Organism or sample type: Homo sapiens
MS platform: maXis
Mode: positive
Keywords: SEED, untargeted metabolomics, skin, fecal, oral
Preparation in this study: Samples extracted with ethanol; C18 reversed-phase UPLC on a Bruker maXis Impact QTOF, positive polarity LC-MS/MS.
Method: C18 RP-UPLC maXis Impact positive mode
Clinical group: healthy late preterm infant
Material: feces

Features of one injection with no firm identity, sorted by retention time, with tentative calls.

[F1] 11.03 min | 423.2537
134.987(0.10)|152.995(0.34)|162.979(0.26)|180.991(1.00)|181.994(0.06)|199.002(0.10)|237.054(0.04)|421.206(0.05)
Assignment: Tentatively dibutyl 2-dibutoxyphosphorylbutanedioate, CCCCOC(=O)CC(C(=O)OCCCC)P(=O)(OCCCC)OCCCC (C20H39O7P, [M+H]+). This scan alone may not settle the call.
Peak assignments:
- 152.995 C3H6O5P+
- 162.979 C4H4O5P+
- 180.991 C4H6O6P+
Ranked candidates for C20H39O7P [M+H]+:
- 55% dibutyl 2-dibutoxyphosphorylbutanedioate, CCCCOC(=O)CC(C(=O)OCCCC)P(=O)(OCCCC)OCCCC
- 45% none of these

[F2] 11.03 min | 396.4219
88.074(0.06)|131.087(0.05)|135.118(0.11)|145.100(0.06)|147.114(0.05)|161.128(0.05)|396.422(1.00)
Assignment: Ion formula probably C26H54NO+. This scan alone may not settle the call.

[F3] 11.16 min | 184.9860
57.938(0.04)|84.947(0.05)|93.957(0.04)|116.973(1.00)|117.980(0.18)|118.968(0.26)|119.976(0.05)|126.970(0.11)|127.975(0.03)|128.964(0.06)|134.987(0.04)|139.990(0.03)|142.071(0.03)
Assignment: Reads as inorganic or metal-containing ion.

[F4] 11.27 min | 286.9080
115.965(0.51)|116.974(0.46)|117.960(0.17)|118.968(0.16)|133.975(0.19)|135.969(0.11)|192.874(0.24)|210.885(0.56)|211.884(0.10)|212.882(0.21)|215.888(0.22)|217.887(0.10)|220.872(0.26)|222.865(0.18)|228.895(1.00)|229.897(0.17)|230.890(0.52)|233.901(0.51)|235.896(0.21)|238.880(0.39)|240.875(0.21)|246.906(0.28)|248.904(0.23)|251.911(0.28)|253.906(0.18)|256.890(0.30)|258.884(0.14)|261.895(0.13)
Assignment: Reads as inorganic or metal-containing ion.

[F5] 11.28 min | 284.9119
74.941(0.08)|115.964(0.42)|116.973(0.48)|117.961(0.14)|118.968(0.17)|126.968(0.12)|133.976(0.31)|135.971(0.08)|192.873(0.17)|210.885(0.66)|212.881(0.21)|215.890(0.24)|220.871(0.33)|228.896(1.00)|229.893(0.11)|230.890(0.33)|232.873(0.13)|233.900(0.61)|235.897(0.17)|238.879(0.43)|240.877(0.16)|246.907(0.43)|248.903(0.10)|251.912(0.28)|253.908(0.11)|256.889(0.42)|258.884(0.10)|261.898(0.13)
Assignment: Reads as inorganic or metal-containing ion.

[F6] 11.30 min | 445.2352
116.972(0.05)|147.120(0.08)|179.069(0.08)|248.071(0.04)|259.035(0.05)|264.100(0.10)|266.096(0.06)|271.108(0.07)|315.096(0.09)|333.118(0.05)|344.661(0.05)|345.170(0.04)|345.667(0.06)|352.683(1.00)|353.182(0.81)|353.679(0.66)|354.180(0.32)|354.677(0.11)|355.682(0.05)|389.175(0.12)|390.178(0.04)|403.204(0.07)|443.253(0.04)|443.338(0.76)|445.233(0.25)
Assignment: Ion formula probably C20H39NaO7P+. This scan alone may not settle the call. Some main peaks are unassigned, so the spectrum may be mixed.

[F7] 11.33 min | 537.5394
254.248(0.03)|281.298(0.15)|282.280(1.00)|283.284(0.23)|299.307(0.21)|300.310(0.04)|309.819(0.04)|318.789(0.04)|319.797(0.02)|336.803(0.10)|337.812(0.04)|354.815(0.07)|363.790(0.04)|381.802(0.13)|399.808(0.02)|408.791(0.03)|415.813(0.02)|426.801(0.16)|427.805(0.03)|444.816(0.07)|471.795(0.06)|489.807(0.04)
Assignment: Tentatively N-[2-(hexadecanoylamino)ethyl]hexadecanamide, CCCCCCCCCCCCCCCC(=O)NCCNC(=O)CCCCCCCCCCCCCCC or a related isomer (C34H68N2O2, [M+H]+). Likely class: Fatty Acyls.
Peak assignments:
- 281.298 C18H37N2+
- 282.280 C18H36NO+
- 299.307 C18H39N2O+
Ranked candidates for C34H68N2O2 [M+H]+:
- 66% N-[2-(hexadecanoylamino)ethyl]hexadecanamide, CCCCCCCCCCCCCCCC(=O)NCCNC(=O)CCCCCCCCCCCCCCC
- 34% none of these

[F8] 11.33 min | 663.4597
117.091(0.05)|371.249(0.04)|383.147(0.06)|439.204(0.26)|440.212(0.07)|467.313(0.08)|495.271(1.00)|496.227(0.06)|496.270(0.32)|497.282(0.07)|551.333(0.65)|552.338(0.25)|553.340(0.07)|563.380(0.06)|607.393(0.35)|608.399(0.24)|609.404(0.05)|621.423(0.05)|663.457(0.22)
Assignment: Likely Tris(2,4-di-tert-butylphenyl)phosphate, CC(C)(C)c1ccc(OP(=O)(Oc2ccc(C(C)(C)C)cc2C(C)(C)C)Oc2ccc(C(C)(C)C)cc2C(C)(C)C)c(C(C)(C)C)c1 (C42H63O4P, [M+H]+).
Peak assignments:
- 439.204 C26H32O4P+
- 495.271 C30H40O4P+ (C12H24 lost)
- 497.282 C30H42O4P+ (C12H22 lost)
- 551.333 C34H48O4P+ (C8H16 lost)
- 607.393 C38H56O4P+ (C4H8 lost)
- 663.457 precursor
Ranked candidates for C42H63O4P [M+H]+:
- 83% Tris(2,4-di-tert-butylphenyl)phosphate, CC(C)(C)c1ccc(OP(=O)(Oc2ccc(C(C)(C)C)cc2C(C)(C)C)Oc2ccc(C(C)(C)C)cc2C(C)(C)C)c(C(C)(C)C)c1
- 17% none of these

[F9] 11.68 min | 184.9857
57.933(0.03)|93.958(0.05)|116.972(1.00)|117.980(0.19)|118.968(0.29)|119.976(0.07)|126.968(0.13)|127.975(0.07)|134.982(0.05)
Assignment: Reads as inorganic or metal-containing ion.

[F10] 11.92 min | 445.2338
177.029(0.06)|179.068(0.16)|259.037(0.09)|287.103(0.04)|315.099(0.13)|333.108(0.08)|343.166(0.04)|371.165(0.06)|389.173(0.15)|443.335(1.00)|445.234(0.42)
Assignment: Ion formula probably C20H39NaO7P+. This scan alone may not settle the call.

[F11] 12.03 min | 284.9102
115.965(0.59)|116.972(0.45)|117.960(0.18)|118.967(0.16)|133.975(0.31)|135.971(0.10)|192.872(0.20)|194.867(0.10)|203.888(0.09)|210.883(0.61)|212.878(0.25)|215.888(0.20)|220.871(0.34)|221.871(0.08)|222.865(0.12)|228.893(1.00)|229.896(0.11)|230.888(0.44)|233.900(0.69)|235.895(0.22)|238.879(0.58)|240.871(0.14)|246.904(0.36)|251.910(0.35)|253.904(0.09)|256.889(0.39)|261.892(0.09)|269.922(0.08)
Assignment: Reads as inorganic or metal-containing ion.

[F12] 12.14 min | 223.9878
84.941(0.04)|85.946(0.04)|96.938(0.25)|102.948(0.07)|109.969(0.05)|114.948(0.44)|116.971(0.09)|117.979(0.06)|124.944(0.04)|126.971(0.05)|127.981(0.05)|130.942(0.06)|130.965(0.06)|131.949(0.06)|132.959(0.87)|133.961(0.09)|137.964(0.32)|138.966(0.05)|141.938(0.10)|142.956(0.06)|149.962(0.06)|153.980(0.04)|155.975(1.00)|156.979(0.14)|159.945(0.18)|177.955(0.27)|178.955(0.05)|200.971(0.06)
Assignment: Reads as inorganic or metal-containing ion.

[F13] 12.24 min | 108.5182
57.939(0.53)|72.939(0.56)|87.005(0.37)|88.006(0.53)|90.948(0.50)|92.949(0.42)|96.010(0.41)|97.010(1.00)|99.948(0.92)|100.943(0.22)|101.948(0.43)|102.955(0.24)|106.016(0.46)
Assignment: Reads as inorganic or metal-containing ion. This scan alone may not settle the call.

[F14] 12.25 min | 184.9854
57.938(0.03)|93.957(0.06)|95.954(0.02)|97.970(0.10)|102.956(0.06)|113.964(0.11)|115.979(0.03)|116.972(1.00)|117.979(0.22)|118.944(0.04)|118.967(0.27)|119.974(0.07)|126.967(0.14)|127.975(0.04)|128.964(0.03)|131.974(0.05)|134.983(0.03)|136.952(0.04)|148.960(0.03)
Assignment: Reads as inorganic or metal-containing ion.

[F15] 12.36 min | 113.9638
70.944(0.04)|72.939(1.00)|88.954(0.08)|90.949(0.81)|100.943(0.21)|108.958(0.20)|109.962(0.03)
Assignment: Reads as inorganic or metal-containing ion.

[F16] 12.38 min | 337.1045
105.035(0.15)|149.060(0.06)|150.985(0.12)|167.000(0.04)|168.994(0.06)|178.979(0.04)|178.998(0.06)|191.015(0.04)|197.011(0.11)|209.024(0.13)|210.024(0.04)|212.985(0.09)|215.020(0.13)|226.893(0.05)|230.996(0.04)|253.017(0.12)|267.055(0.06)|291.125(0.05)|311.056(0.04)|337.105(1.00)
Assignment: Ion formula probably C18H18NaO5+. This scan alone may not settle the call.

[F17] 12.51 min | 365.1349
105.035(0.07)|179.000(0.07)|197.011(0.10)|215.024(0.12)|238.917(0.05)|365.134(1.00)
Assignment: Ion formula C20H22NaO5+; adduct and structure open. This ion alone may not settle the call.

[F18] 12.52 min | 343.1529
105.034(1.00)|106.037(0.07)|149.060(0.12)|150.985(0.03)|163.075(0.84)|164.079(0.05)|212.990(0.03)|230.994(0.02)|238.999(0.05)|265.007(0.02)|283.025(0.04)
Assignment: Tentatively Di(propylene glycol) dibenzoate, CC(COCC(C)OC(=O)c1ccccc1)OC(=O)c1ccccc1 (C20H22O5, [M+H]+).
Peak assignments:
- 105.034 C7H5O+
- 149.060 C9H9O2+ (C11H14O3 lost)
- 163.075 C10H11O2+ (C10H12O3 lost)
Ranked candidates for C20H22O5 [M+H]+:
- 59% Di(propylene glycol) dibenzoate, CC(COCC(C)OC(=O)c1ccccc1)OC(=O)c1ccccc1
- 11% 2-(2-benzoyloxypropoxy)propyl benzoate, CC(COC(=O)c1ccccc1)OCC(C)OC(=O)c1ccccc1
- 10% 3-(3-benzoyloxypropoxy)propyl benzoate, O=C(OCCCOCCCOC(=O)c1ccccc1)c1ccccc1
- 9% 2-(1-benzoyloxypropan-2-yloxy)propyl benzoate, CC(COC(=O)c1ccccc1)OC(C)COC(=O)c1ccccc1
- 11% none of these

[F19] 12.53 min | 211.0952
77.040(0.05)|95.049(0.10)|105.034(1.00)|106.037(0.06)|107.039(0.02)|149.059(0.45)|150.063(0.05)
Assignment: Likely 2-(2-Hydroxyethoxy)ethyl benzoate, O=C(OCCOCCO)c1ccccc1 (C11H14O4, [M+H]+).
Peak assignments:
- 77.040 C6H5+ phenyl
- 95.049 C6H7O+ (C5H8O3 lost)
- 105.034 C7H5O+ benzoyl
- 149.059 C9H9O2+ (C2H6O2 lost)
Ranked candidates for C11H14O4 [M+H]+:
- 75% 2-(2-Hydroxyethoxy)ethyl benzoate, O=C(OCCOCCO)c1ccccc1
- 25% none of these
